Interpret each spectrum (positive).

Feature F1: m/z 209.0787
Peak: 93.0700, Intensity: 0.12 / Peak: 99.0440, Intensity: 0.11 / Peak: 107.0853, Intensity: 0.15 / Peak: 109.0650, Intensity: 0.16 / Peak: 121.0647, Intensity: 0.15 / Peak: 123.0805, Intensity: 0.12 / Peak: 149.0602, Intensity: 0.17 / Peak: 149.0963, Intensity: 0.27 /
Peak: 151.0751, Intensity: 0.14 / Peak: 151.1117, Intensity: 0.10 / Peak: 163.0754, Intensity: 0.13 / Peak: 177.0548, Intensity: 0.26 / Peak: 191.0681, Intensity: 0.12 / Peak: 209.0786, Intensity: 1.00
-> Ion C9H14NaO4+, likely [M+Na]+ of C9H14O4; structure open. This ion alone may not settle the call. Estimated probability 0.89. It comes off at 0.8 min.
Peaks:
  209.0786 C9H14NaO4+ (precursor)
  191.0681 C9H12NaO3+ (H2O lost)
  151.0751 C9H11O2+ (H3NaO2 lost)
  149.0602 C9H9O2+ (H5NaO2 lost)
  123.0805 C8H11O+ (CH3NaO3 lost)
  121.0647 C8H9O+ (CH5NaO3 lost)
  109.0650 C7H9O+ (C2H5NaO3 lost)
  107.0853 C8H11+ (CH3NaO4 lost)
  99.0440 C5H7O2+ (C4H7NaO2 lost)
  93.0700 C7H9+ (C2H5NaO4 lost)

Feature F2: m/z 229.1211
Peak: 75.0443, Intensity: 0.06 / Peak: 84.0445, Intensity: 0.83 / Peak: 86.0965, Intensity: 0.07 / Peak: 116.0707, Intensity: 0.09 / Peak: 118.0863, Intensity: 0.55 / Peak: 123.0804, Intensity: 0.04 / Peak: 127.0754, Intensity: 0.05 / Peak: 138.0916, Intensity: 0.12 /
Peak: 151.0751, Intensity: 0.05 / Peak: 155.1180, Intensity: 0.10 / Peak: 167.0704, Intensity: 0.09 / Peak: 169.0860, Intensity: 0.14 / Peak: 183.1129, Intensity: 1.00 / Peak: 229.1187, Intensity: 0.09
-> Small ions: 127.0754 C7H11O2+, 86.0965 C5H12N+, 75.0443 C3H7O2+. No confident formula. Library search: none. It comes off at 0.8 min.

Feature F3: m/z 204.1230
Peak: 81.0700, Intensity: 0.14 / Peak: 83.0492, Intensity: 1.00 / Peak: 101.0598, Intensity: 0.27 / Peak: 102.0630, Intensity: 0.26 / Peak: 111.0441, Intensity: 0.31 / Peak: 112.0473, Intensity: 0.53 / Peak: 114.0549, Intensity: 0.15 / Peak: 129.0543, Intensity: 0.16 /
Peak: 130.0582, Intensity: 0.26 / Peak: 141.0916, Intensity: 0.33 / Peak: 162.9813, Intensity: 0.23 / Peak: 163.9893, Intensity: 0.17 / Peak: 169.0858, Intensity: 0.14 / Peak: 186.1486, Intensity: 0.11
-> Ion formula probably C9H18NO4+. Estimated probability 0.76. It comes off at 0.8 min.
Peaks:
  169.0858 C9H13O3+ (H2O + NH3 lost)
  141.0916 C8H13O2+ (CH5NO2 lost)
  129.0543 C6H9O3+ (C3H9NO lost)
  114.0549 C5H8NO2+ (C4H10O2 lost)
  111.0441 C6H7O2+ (C3H11NO2 lost)
  101.0598 C5H9O2+ (C4H9NO2 lost)
  83.0492 C5H7O+ (C4H11NO3 lost)
  81.0700 C6H9+ (C3H9NO4 lost)

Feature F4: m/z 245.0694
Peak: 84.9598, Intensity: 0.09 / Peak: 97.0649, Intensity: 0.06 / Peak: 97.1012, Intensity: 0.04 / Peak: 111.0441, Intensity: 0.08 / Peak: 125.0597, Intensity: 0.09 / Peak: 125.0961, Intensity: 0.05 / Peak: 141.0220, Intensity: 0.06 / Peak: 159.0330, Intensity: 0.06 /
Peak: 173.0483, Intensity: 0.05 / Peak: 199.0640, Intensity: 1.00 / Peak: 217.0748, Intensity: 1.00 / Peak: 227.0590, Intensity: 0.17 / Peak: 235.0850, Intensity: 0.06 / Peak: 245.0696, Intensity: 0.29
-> Likely metal adduct ion. Estimated probability 0.85. It comes off at 0.9 min.

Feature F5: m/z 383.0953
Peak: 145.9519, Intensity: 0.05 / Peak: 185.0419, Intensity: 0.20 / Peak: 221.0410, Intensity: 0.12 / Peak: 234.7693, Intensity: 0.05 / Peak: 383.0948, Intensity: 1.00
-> Ion C15H20NaO10+, likely [M+Na]+ of C15H20O10; structure open. It comes off at 0.9 min.

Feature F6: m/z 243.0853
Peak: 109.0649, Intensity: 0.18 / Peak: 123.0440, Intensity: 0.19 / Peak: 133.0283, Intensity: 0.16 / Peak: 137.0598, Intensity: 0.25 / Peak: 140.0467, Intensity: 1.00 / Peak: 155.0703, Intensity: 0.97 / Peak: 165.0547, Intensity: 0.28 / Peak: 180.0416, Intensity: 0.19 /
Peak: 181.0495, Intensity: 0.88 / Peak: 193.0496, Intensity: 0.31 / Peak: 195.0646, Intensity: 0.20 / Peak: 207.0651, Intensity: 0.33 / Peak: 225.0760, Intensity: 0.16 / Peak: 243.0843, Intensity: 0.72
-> Mass differences fit 2 H2O to 207.0651. Small ions: 155.0703 C8H11O3+, 123.0440 C7H7O2+, 109.0649 C7H9O+. No confident formula. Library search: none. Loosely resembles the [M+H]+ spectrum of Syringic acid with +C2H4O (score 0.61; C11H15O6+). It comes off at 0.9 min.

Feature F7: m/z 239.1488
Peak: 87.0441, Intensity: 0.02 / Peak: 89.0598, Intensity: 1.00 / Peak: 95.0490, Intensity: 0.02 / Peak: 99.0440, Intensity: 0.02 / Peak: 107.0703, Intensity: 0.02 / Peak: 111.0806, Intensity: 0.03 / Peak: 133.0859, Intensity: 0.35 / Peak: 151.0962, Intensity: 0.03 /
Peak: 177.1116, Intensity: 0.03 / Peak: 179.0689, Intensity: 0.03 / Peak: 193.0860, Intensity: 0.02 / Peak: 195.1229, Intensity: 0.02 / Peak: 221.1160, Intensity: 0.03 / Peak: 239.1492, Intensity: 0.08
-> [M+H]+ of C10H22O6, probably pentaethylene glycol, OCCOCCOCCOCCOCCO. Likely class: Organooxygen compounds. Estimated probability 0.88. It comes off at 1.0 min.
Peaks:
  239.1492 C10H23O6+ (precursor)
  133.0859 C6H13O3+ (C4H10O3 lost)
  89.0598 C4H9O2+ (C6H14O4 lost)
Ranked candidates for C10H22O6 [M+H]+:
  88% pentaethylene glycol, OCCOCCOCCOCCOCCO
  12% not listed

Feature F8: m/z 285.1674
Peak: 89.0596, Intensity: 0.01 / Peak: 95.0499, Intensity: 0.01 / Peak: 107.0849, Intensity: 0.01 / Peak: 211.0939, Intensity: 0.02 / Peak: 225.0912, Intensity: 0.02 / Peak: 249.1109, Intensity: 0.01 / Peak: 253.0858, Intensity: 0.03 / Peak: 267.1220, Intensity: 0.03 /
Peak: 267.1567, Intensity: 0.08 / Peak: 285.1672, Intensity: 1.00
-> Ion formula probably C13H26NaO5+. Estimated probability 0.77. It comes off at 1.0 min.
Peaks:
  285.1672 C13H26NaO5+ (precursor)
  267.1567 C13H24NaO4+ (H2O lost)
  211.0939 C9H16NaO4+ (C4H10O lost)
  107.0849 C8H11+ (C5H15NaO5 lost)
  95.0499 C6H7O+ (C7H19NaO4 lost)
  89.0596 C4H9O2+ (C9H17NaO3 lost)

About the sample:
Organism listed for the study: Homo sapiens
MS platform: Q Exactive
Extract: ethanol
Material: surface swab
Setting: house
Data set: Homechem LCMS data
